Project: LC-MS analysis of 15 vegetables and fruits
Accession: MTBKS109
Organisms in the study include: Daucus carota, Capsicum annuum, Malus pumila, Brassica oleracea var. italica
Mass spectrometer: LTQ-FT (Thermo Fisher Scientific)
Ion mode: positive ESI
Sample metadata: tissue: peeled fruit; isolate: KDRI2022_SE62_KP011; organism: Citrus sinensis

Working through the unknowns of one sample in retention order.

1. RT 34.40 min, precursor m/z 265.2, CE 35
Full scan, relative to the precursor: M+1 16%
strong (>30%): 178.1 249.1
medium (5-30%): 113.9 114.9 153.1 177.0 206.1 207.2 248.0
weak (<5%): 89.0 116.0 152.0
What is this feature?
Tentative composition C14H21N2O3+. The call may need more than this one scan.

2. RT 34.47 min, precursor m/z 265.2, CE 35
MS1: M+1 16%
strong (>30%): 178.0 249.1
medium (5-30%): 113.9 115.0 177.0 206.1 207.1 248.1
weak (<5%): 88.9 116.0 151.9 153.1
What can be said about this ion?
Tentative composition C14H21N2O3+. The call may need more than this one scan.

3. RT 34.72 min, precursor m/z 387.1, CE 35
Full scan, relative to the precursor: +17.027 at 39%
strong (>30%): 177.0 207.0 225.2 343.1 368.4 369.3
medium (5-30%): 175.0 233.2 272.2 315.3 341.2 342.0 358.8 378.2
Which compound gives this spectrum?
Tentative composition C16H19O11+. The call may need more than this one scan.

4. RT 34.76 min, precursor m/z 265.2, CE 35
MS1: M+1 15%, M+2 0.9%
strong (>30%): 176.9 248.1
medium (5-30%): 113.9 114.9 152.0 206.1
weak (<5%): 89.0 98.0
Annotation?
Tentative composition C14H21N2O3+. The call may need more than this one scan.

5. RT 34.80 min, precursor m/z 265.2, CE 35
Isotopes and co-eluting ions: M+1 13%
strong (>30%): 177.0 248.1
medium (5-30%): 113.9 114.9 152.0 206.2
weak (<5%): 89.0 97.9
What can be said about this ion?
Tentative composition C14H21N2O3+. The call may need more than this one scan.

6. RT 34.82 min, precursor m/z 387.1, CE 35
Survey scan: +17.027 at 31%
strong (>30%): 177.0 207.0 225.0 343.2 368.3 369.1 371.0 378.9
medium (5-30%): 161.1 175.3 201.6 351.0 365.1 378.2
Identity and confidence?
Tentative composition C16H19O11+. The call may need more than this one scan.

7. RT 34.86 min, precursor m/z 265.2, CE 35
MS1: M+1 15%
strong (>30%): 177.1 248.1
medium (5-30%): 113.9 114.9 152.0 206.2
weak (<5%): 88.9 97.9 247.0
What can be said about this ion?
Tentative composition C14H21N2O3+. The call may need more than this one scan.

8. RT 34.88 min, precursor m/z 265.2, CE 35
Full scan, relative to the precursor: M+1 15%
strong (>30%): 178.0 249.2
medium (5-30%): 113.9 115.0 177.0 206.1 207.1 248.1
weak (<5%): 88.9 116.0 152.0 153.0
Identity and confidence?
Tentative composition C14H21N2O3+. The call may need more than this one scan.

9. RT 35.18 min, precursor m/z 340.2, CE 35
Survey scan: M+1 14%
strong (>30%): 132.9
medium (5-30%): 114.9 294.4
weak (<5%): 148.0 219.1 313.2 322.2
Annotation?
Tentative composition C14H30NO8+. The call may need more than this one scan.

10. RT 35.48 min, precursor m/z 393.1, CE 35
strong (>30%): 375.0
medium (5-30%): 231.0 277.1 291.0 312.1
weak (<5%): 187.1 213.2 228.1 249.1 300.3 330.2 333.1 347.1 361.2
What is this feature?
Tentative composition C15H21O12+. The call may need more than this one scan.

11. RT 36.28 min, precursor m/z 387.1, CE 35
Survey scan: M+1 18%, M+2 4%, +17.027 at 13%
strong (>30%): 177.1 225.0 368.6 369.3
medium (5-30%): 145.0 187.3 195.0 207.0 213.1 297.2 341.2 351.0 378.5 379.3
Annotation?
Tentative composition C16H19O11+. The call may need more than this one scan.

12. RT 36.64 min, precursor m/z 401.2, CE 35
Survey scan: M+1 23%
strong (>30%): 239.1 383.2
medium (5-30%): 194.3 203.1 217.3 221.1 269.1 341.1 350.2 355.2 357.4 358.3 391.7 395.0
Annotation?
Tentative composition C19H29O9+. The call may need more than this one scan.

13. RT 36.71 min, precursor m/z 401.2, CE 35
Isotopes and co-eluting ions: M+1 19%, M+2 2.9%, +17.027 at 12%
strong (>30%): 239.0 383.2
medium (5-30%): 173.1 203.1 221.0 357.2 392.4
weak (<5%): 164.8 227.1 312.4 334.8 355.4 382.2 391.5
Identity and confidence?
Tentative composition C19H29O9+. The call may need more than this one scan.

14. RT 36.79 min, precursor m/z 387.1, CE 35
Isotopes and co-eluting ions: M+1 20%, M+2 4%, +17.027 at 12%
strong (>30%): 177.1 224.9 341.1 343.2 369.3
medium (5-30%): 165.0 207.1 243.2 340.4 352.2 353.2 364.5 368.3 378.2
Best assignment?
Tentative composition C16H19O11+. The call may need more than this one scan.

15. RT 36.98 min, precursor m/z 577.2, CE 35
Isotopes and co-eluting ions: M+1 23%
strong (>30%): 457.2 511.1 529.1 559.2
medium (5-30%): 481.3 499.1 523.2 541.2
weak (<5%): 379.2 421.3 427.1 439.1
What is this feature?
Tentative composition C27H29O14+. The call may need more than this one scan.

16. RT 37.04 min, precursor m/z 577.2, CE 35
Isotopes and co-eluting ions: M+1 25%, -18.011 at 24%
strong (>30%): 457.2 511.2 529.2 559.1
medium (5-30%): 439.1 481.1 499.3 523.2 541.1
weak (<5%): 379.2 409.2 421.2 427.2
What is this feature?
Tentative composition C27H29O14+. The call may need more than this one scan.

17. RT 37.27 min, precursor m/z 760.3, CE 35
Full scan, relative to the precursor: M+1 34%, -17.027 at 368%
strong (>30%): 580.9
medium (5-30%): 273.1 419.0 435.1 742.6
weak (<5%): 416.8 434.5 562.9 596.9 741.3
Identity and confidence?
Tentative composition C33H46NO19+. The call may need more than this one scan.

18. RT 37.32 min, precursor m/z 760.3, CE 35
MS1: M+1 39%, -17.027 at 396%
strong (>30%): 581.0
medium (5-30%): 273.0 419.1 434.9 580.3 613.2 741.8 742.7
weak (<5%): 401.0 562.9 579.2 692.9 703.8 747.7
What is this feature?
Tentative composition C33H46NO19+. The call may need more than this one scan.

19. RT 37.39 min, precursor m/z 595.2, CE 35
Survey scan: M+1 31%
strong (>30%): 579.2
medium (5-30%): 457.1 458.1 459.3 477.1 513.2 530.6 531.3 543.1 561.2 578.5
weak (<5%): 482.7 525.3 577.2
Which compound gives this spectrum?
Tentative composition C27H31O15+. The call may need more than this one scan.

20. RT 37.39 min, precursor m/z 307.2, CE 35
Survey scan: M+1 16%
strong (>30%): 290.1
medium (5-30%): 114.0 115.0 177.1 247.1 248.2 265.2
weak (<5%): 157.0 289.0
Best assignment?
Tentative composition C15H23N4O3+. The call may need more than this one scan.

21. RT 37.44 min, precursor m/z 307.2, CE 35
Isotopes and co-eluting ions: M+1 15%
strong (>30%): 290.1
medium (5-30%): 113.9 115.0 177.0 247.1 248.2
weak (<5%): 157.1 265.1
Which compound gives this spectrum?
Tentative composition C15H23N4O3+. The call may need more than this one scan.

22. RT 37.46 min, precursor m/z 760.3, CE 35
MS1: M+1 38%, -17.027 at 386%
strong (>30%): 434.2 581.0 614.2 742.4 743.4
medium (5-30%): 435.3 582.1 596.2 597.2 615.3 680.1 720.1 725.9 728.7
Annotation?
Tentative composition C33H46NO19+. The call may need more than this one scan.

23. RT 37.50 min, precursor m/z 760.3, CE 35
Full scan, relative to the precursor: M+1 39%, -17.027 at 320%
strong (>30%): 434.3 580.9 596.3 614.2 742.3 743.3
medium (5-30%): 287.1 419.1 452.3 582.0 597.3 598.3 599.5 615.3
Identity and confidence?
Tentative composition C33H46NO19+. The call may need more than this one scan.

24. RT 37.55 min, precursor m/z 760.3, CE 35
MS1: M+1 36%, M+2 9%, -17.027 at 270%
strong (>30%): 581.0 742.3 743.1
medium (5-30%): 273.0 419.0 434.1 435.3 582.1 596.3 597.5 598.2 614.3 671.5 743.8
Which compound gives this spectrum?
Tentative composition C33H46NO19+. The call may need more than this one scan.

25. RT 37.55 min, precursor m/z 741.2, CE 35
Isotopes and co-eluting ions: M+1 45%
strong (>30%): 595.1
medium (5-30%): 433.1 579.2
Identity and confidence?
Tentative composition C33H41O19+. The call may need more than this one scan.

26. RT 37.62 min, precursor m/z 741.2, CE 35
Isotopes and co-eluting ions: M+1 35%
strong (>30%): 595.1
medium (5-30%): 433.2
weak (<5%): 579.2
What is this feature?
Tentative composition C33H41O19+. The call may need more than this one scan.

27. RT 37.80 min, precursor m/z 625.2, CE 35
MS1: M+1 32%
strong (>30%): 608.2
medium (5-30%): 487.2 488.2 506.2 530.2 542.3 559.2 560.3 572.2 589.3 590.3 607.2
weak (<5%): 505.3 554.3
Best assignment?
Tentative composition C28H33O16+. The call may need more than this one scan.

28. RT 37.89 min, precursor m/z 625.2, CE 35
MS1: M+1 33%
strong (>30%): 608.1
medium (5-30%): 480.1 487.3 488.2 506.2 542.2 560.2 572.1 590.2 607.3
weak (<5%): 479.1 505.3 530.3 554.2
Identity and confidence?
Tentative composition C28H33O16+. The call may need more than this one scan.

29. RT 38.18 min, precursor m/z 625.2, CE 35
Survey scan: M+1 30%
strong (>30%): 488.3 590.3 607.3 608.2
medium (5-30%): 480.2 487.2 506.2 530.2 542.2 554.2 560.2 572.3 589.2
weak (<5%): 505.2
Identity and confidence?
Tentative composition C28H33O16+. The call may need more than this one scan.
